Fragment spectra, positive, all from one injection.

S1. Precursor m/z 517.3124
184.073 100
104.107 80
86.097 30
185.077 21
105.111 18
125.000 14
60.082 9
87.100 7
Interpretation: Fragments with one fitting formula: 104.107 C5H14NO+, 86.097 C5H12N+, 60.082 C3H10N+. Possible markers: 104.107 (choline). Formula: undetermined. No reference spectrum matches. Retention time: 14.3 min.

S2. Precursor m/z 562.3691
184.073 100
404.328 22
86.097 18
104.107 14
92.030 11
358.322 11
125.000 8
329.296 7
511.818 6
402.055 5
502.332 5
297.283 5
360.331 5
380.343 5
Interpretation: Fragments with one fitting formula: 104.107 C5H14NO+, 86.097 C5H12N+. Formula: undetermined. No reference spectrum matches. Retention time: 14.5 min.

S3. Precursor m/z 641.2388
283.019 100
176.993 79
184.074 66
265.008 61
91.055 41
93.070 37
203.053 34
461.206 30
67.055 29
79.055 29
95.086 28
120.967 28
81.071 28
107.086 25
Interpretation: Fragments with one fitting formula: 107.086 C8H11+, 95.086 C7H11+, 93.070 C7H9+, 91.055 C7H7+, 81.071 C6H9+, 79.055 C6H7+, 67.055 C5H7+. Possible markers: 91.055 (benzyl or tropylium). Formula: undetermined. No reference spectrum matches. Retention time: 14.6 min.

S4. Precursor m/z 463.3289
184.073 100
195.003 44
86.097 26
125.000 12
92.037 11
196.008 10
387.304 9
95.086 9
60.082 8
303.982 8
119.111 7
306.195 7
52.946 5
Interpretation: Fragments with one fitting formula: 95.086 C7H11+, 86.097 C5H12N+. Formula: undetermined. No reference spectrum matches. Retention time: 14.5 min.

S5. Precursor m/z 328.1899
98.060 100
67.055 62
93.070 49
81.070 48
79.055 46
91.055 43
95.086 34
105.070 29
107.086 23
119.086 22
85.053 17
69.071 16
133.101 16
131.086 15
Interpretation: Ion formula probably C20H26NO3+. (p = 0.81). Retention time: 14.3 min.
Peak formulas, by exact mass: 67.055 = C5H7+; 69.071 = C5H9+; 79.055 = C6H7+; 81.070 = C6H9+; 91.055 = C7H7+; 93.070 = C7H9+; 95.086 = C7H11+; 98.060 = C5H8NO+; 105.070 = C8H9+; 107.086 = C8H11+; 119.086 = C9H11+; 131.086 = C10H11+; 133.101 = C10H13+

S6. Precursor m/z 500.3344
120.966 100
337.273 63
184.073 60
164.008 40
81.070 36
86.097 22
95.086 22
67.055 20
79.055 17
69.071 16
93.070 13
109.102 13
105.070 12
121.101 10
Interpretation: Fragments with one fitting formula: 121.101 C9H13+, 109.102 C8H13+, 105.070 C8H9+, 95.086 C7H11+, 93.070 C7H9+, 86.097 C5H12N+, 81.070 C6H9+, 79.055 C6H7+, 69.071 C5H9+, 67.055 C5H7+. Formula: undetermined. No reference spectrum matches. Retention time: 14.3 min.

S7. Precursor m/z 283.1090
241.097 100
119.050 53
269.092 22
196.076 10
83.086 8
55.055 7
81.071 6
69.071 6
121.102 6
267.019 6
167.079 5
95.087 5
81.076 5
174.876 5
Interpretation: Ion formula probably C16H15N2O3+. A better scan would help confirm this. (p = 0.65). Retention time: 13.7 min.
Peak formulas, by exact mass: 55.055 = C4H7+; 69.071 = C5H9+; 81.071 = C6H9+; 119.050 = C8H7O+; 196.076 = C13H10NO+; 241.097 = C14H13N2O2+; 269.092 = C15H13N2O3+

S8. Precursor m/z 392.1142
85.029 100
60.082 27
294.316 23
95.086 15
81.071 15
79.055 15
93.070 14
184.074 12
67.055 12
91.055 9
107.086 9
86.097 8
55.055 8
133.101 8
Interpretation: Fragments with one fitting formula: 133.101 C10H13+, 107.086 C8H11+, 95.086 C7H11+, 93.070 C7H9+, 91.055 C7H7+, 86.097 C5H12N+, 85.029 C4H5O2+, 81.071 C6H9+, 79.055 C6H7+, 67.055 C5H7+, 60.082 C3H10N+. Possible markers: 85.029 (the acylcarnitine marker). Candidate ion formulas, none certain: C22H18NO6+, score 0.08. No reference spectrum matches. Retention time: 13.6 min.

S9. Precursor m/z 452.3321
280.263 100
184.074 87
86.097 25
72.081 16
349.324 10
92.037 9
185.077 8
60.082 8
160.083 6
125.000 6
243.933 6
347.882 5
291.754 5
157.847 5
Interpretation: Fragments with one fitting formula: 86.097 C5H12N+, 72.081 C4H10N+, 60.082 C3H10N+. Formula: undetermined. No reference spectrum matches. Retention time: 14.5 min.

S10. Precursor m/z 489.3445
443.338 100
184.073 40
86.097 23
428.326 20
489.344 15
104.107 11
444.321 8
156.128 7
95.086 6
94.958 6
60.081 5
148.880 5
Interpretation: Fragments with one fitting formula: 104.107 C5H14NO+, 95.086 C7H11+, 86.097 C5H12N+, 60.081 C3H10N+. Candidate ion formulas, none certain: C27H45N4O4+, score 0.15. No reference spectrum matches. Retention time: 13.9 min.

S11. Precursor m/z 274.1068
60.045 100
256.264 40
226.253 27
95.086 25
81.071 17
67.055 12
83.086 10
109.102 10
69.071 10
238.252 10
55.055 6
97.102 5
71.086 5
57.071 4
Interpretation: Ion formula probably C15H16NO4+. A better scan would help confirm this. (p = 0.81). Retention time: 14.1 min.
Peak formulas, by exact mass: 55.055 = C4H7+; 57.071 = C4H9+; 60.045 = C2H6NO+; 67.055 = C5H7+; 69.071 = C5H9+; 71.086 = C5H11+; 81.071 = C6H9+; 83.086 = C6H11+; 95.086 = C7H11+

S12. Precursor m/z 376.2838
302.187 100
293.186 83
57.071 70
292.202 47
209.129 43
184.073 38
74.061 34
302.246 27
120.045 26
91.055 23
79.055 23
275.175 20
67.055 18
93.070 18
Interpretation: Fragments with one fitting formula: 93.070 C7H9+, 91.055 C7H7+, 79.055 C6H7+, 74.061 C3H8NO+, 67.055 C5H7+, 57.071 C4H9+. Possible markers: 91.055 (benzyl or tropylium). Formula: undetermined. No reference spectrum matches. Retention time: 14.3 min.

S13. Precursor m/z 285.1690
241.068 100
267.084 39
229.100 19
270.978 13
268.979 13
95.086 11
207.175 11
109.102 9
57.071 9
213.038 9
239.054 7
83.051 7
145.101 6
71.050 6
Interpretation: Ion formula probably C15H25O5+. A better scan would help confirm this. Much of the strong signal is not assigned to this ion. Retention time: 13.8 min.

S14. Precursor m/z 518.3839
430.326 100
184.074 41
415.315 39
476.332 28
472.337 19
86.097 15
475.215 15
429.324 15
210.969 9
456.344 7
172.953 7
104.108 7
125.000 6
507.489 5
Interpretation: Fragments with one fitting formula: 104.108 C5H14NO+, 86.097 C5H12N+. Formula: undetermined. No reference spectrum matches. Retention time: 14.4 min.

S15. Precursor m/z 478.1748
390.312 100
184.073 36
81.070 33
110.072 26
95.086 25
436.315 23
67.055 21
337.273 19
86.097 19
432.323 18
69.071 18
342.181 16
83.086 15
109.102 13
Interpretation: Fragments with one fitting formula: 110.072 C5H8N3+, 109.102 C8H13+, 95.086 C7H11+, 86.097 C5H12N+, 83.086 C6H11+, 81.070 C6H9+, 69.071 C5H9+, 67.055 C5H7+. Possible markers: 110.072 (histidine immonium). Formula: undetermined. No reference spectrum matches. Retention time: 14.7 min.

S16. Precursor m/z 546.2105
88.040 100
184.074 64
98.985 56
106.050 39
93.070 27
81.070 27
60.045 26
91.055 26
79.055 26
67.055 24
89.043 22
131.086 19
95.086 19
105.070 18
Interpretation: Fragments with one fitting formula: 131.086 C10H11+, 106.050 C3H8NO3+, 105.070 C8H9+, 95.086 C7H11+, 93.070 C7H9+, 91.055 C7H7+, 88.040 C3H6NO2+, 81.070 C6H9+, 79.055 C6H7+, 67.055 C5H7+, 60.045 C2H6NO+. Possible markers: 91.055 (benzyl or tropylium). Formula: undetermined. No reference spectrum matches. Retention time: 14.7 min.

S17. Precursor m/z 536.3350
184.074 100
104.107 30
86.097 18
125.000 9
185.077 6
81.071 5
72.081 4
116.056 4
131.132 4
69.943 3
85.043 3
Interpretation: Tentatively the lipid LPC 18:2;O (C26H50NO8P, [M+H]+). (p = 0.93). Retention time: 13.7 min.
Peak formulas, by exact mass: 72.081 = C4H10N+; 81.071 = C6H9+; 86.097 = C5H12N+; 104.107 = C5H14NO+; 125.000 = C2H6O4P+

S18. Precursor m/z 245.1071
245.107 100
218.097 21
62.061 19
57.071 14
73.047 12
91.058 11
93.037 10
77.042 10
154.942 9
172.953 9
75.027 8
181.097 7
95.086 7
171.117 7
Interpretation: Precursor loses HCN to 218.097. Fragments with one fitting formula: 171.117 C13H15+, 95.086 C7H11+, 62.061 C2H8NO+. Formula: undetermined. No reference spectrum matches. Retention time: 14.5 min.

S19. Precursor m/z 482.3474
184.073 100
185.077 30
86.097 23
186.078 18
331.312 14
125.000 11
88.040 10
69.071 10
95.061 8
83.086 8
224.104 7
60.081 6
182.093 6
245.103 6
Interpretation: Fragments with one fitting formula: 95.061 C5H7N2+, 88.040 C3H6NO2+, 86.097 C5H12N+, 83.086 C6H11+, 69.071 C5H9+, 60.081 C3H10N+. Formula: undetermined. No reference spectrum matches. Retention time: 14.3 min.

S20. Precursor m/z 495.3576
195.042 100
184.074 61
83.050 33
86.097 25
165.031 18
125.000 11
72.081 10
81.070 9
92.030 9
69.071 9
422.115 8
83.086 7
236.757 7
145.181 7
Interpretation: Fragments with one fitting formula: 86.097 C5H12N+, 83.086 C6H11+, 83.050 C5H7O+, 81.070 C6H9+, 72.081 C4H10N+. Formula: undetermined. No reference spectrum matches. Retention time: 14.3 min.

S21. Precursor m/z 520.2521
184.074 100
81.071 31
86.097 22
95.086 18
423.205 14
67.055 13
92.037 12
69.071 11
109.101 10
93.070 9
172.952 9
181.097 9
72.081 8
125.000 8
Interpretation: Fragments with one fitting formula: 109.101 C8H13+, 95.086 C7H11+, 93.070 C7H9+, 86.097 C5H12N+, 81.071 C6H9+, 72.081 C4H10N+, 67.055 C5H7+. Formula: undetermined. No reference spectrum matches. Retention time: 14.6 min.

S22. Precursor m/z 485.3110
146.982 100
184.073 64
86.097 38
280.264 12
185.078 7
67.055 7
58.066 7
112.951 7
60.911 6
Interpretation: Fragments with one fitting formula: 86.097 C5H12N+, 67.055 C5H7+. Formula: undetermined. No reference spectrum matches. Retention time: 14.3 min.

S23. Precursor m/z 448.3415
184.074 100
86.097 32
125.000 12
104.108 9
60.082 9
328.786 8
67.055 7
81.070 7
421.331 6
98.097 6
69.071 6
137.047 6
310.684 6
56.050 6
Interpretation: Fragments with one fitting formula: 104.108 C5H14NO+, 98.097 C6H12N+, 86.097 C5H12N+, 81.070 C6H9+, 69.071 C5H9+, 67.055 C5H7+, 60.082 C3H10N+. Formula: undetermined. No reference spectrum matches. Retention time: 14.4 min.

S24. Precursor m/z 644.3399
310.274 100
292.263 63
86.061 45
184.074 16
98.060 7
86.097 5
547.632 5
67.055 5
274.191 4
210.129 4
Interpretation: Fragments with one fitting formula: 98.060 C5H8NO+, 86.061 C4H8NO+. Formula: undetermined. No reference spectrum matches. Retention time: 13.6 min.

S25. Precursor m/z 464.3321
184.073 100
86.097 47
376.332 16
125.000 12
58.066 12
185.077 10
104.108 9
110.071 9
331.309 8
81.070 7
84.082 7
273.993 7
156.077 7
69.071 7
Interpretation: Fragments with one fitting formula: 156.077 C6H10N3O2+, 110.071 C5H8N3+, 86.097 C5H12N+, 84.082 C5H10N+, 81.070 C6H9+, 58.066 C3H8N+. Formula: undetermined. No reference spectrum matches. Retention time: 14.5 min.

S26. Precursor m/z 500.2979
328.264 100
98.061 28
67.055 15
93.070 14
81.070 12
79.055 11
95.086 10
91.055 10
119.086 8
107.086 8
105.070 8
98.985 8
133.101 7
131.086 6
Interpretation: Fragments with one fitting formula: 133.101 C10H13+, 131.086 C10H11+, 119.086 C9H11+, 107.086 C8H11+, 105.070 C8H9+, 98.061 C5H8NO+, 95.086 C7H11+, 93.070 C7H9+, 91.055 C7H7+, 81.070 C6H9+, 79.055 C6H7+, 67.055 C5H7+. Candidate ion formulas, none certain: C27H43NNaO6+, score 0.13. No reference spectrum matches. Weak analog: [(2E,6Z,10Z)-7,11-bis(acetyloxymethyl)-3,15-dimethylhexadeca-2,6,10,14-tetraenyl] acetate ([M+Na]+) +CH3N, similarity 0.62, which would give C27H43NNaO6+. Retention time: 13.7 min.

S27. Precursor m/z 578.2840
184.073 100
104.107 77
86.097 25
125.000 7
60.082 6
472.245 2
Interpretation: Fragments with one fitting formula: 104.107 C5H14NO+, 86.097 C5H12N+, 60.082 C3H10N+. Possible markers: 104.107 (choline). Candidate ion formulas, none certain: C30H41N3NaO7+, score 0.27. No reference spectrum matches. Retention time: 13.8 min.

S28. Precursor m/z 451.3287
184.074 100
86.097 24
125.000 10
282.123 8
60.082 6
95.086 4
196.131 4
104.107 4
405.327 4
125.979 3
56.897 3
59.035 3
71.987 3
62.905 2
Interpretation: Fragments with one fitting formula: 86.097 C5H12N+, 60.082 C3H10N+. Formula: undetermined. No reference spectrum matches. Retention time: 14.5 min.

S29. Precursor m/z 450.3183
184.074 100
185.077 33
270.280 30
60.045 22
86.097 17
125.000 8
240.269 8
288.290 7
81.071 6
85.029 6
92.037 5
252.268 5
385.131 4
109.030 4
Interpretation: Fragments with one fitting formula: 86.097 C5H12N+, 85.029 C4H5O2+, 81.071 C6H9+, 60.045 C2H6NO+. Formula: undetermined. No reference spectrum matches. Retention time: 13.6 min.

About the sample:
Source: Caenorhabditis elegans
Acquired on: Q Exactive HF
Material: worm body (endo-metabolome)
Genotype: wild type (N2)
Method: MS2 acquisition: prm
Dataset: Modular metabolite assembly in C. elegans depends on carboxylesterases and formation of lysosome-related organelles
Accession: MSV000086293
